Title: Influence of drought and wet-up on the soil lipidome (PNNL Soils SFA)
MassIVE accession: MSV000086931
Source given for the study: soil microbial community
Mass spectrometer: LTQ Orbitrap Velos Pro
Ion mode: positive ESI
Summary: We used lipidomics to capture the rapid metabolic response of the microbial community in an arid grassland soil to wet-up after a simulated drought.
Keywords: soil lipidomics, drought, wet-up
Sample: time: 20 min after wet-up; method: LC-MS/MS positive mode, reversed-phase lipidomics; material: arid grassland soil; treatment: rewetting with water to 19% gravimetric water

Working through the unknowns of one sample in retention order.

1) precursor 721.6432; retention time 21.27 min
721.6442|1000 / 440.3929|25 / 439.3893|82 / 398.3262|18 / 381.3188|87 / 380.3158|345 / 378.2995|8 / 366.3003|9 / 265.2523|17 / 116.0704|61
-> Tentative formulas, best first: C44H85N2O5+, score 0.75. If C44H85N2O5+: fragments: 439.3893 C26H51N2O3+, 398.3262 C23H44NO4+, 380.3158 C23H42NO3+, 265.2523 C18H33O+, 116.0704 C5H10NO2+. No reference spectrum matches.

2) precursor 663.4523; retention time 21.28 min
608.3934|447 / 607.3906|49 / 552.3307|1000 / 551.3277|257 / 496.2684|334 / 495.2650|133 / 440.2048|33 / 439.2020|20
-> C42H64O4P+; most likely C42H63O4P as [M+H]+. No structure assigned. Much of the strong signal is not assigned to this ion.

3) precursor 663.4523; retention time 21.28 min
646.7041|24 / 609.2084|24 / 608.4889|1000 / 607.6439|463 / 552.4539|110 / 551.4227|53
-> Ion formula probably C42H64O4P+. This scan alone may not settle the call. Much of the strong signal is not assigned to this ion.

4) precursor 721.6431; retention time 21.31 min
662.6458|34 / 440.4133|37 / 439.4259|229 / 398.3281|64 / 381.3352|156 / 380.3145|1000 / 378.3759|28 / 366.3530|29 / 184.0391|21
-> Tentative formulas, best first: C44H85N2O5+, score 0.79. If C44H85N2O5+: assigned ions: 439.4259 C27H55N2O2+, 381.3352 C24H45O3+, 380.3145 C23H42NO3+. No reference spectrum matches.

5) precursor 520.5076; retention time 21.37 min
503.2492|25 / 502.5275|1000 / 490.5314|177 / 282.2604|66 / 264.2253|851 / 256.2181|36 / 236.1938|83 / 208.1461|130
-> Ion formula C34H66NO2+; adduct and structure open. This scan alone may not settle the call. Much of the strong signal is not assigned to this ion.

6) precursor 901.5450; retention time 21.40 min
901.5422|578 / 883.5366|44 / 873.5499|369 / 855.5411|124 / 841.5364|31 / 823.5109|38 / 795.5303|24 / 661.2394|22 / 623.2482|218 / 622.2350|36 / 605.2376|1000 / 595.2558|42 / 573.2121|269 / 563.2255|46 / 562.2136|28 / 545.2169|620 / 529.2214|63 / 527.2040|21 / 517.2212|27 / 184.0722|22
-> Ion formula probably C55H73N4O7+. (p = 0.64).
Annotated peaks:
- m/z 901.5422 C55H73N4O7+ (precursor)
- m/z 883.5366 C55H71N4O6+ (H2O lost)
- m/z 873.5499 C54H73N4O6+ (CO lost)
- m/z 855.5411 C54H71N4O5+ (CH2O2 lost)
- m/z 623.2482 C35H35N4O7+
- m/z 605.2376 C35H33N4O6+
- m/z 573.2121 C34H29N4O5+
- m/z 563.2255 C33H31N4O5+
- m/z 545.2169 C33H29N4O4+
Possible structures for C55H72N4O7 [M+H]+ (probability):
- C=Cc1c(C)c2cc3nc(c4c5[nH]c(cc6nc(cc1[nH]2)C(C=O)=C6CC)c(C)c5C(=O)C4(O)C(=O)OC)C(CCC(=O)OCC=C(C)CCCC(C)CCCC(C)CCCC(C)C)C3C (43%)
- not listed (57%)

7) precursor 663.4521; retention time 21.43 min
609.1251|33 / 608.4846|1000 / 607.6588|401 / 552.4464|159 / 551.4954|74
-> Ion formula C42H64O4P+; adduct and structure open. This scan alone may not settle the call.

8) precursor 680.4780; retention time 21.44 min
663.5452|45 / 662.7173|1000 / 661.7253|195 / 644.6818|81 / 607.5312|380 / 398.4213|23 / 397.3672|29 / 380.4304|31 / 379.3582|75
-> Ion formula probably C42H67NO4P+. Another ion of the same compound would help confirm this. Much of the strong signal is not assigned to this ion.

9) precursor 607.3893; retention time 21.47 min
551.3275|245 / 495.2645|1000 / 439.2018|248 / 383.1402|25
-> C38H56O4P+; most likely C38H55O4P as [M+H]+. No structure assigned. Likely class: Organic phosphoric acids and derivatives. (p = 0.88).
Annotated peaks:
- m/z 551.3275 C34H48O4P+ (C4H8 lost)
- m/z 495.2645 C30H40O4P+ (C8H16 lost)
- m/z 439.2018 C26H32O4P+ (C12H24 lost)
Possible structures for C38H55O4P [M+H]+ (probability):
- CC(C)(C)c1ccc(OP(=O)(Oc2ccc(C(C)(C)C)cc2C(C)(C)C)Oc2ccc(C(C)(C)C)cc2C(C)(C)C)cc1 (in silico) (16%)
- (2-tert-butylphenyl) bis(2,4-ditert-butylphenyl) phosphate, CC(C)(C)c1ccc(OP(=O)(Oc2ccccc2C(C)(C)C)Oc2ccc(C(C)(C)C)cc2C(C)(C)C)c(C(C)(C)C)c1 (4%)
- not listed (80%)

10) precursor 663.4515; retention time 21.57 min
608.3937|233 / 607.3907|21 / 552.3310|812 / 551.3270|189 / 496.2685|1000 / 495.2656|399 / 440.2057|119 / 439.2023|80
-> Ion formula C42H64O4P+; adduct and structure open.

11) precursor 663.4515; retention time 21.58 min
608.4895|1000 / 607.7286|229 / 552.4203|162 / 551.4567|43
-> Ion formula C42H64O4P+; adduct and structure open. This scan alone may not settle the call. Much of the strong signal is not assigned to this ion.

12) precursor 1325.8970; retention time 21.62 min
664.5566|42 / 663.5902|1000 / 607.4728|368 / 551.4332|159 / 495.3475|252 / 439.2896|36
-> Ion formula probably C84H127O8P2+. Another ion of the same compound would help confirm this. Much of the strong signal is not assigned to this ion.

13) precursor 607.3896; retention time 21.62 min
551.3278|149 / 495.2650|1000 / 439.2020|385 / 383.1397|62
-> C38H56O4P+; most likely C38H55O4P as [M+H]+. No structure assigned. Likely class: Organic phosphoric acids and derivatives. (p = 0.88).
Annotated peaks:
- m/z 551.3278 C34H48O4P+ (C4H8 lost)
- m/z 495.2650 C30H40O4P+ (C8H16 lost)
- m/z 439.2020 C26H32O4P+ (C12H24 lost)
- m/z 383.1397 C22H24O4P+
Possible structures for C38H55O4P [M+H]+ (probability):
- CC(C)(C)c1ccc(OP(=O)(Oc2ccc(C(C)(C)C)cc2C(C)(C)C)Oc2ccc(C(C)(C)C)cc2C(C)(C)C)cc1 (in silico) (16%)
- (2-tert-butylphenyl) bis(2,4-ditert-butylphenyl) phosphate, CC(C)(C)c1ccc(OP(=O)(Oc2ccccc2C(C)(C)C)Oc2ccc(C(C)(C)C)cc2C(C)(C)C)c(C(C)(C)C)c1 (4%)
- not listed (80%)

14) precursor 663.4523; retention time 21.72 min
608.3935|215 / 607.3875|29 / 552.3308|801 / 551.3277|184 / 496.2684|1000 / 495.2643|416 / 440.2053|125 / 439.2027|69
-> Ion formula C42H64O4P+; adduct and structure open.

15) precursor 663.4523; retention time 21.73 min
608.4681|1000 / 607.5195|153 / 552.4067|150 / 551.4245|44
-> Ion formula C42H64O4P+; adduct and structure open. This scan alone may not settle the call. Much of the strong signal is not assigned to this ion.

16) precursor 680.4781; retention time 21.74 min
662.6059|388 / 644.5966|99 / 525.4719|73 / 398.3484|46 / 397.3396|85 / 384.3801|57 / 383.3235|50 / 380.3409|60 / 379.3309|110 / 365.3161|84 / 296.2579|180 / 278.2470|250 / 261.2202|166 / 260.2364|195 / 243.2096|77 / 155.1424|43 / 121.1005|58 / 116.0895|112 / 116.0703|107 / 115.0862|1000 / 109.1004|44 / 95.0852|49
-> Ion formula C42H67NO4P+; adduct and structure open. Another ion of the same compound would help confirm this.

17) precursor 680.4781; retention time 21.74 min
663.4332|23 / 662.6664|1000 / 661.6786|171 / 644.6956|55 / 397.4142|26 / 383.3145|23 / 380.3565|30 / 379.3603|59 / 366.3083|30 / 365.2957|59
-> Ion formula probably C42H67NO4P+. Another ion of the same compound would help confirm this. Much of the strong signal is not assigned to this ion.

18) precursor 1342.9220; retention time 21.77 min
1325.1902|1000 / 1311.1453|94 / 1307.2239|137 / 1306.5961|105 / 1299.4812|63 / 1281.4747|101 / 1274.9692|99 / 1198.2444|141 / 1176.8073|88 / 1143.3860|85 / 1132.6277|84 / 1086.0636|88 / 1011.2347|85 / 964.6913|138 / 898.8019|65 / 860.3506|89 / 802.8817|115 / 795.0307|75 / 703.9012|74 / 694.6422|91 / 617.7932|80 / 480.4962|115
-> Ion formula C84H130NO8P2+; adduct and structure open. Another ion of the same compound would help confirm this.

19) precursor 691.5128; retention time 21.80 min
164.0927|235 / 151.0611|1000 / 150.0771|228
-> Fragments with one fitting formula: 164.0927 C7H10N5+, 151.0611 C6H7N4O+, 150.0771 C6H8N5+. No confident formula. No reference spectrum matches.

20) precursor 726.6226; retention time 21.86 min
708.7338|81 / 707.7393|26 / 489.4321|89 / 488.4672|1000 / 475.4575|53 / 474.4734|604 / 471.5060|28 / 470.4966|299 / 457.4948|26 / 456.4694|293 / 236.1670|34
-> C43H84NO7+; most likely C43H83NO7 as [M+H]+. No structure assigned. This scan alone may not settle the call. (p = 0.93).
Annotated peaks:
- m/z 488.4672 C29H62NO4+
- m/z 456.4694 C33H60+•

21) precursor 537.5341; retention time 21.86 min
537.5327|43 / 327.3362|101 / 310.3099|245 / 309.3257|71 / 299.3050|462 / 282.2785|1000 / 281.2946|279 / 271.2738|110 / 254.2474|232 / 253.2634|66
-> [M+H]+ of C34H68N2O2; a weak lead is N-[2-(hexadecanoylamino)ethyl]hexadecanamide, CCCCCCCCCCCCCCCC(=O)NCCNC(=O)CCCCCCCCCCCCCCC or something close to it. Likely class: Fatty Acyls. (p = 0.57).
Annotated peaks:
- m/z 537.5327 C34H69N2O2+ (precursor)
- m/z 327.3362 C20H43N2O+
- m/z 310.3099 C20H40NO+
- m/z 309.3257 C20H41N2+
- m/z 299.3050 C18H39N2O+
- m/z 282.2785 C18H36NO+
- m/z 281.2946 C18H37N2+
- m/z 271.2738 C16H35N2O+
- m/z 254.2474 C16H32NO+
- m/z 253.2634 C16H33N2+
Possible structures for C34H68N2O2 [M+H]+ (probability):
- N-[2-(hexadecanoylamino)ethyl]hexadecanamide, CCCCCCCCCCCCCCCC(=O)NCCNC(=O)CCCCCCCCCCCCCCC (57%)
- CCCCCCCCCCCCCCCCCC(=O)NCCNC(=O)CCCCCCCCCCCCC (in silico) (4%)
- not listed (39%)

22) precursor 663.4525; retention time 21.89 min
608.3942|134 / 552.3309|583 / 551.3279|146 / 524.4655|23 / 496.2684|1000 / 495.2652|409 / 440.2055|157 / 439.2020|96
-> Ion formula C42H64O4P+; adduct and structure open.
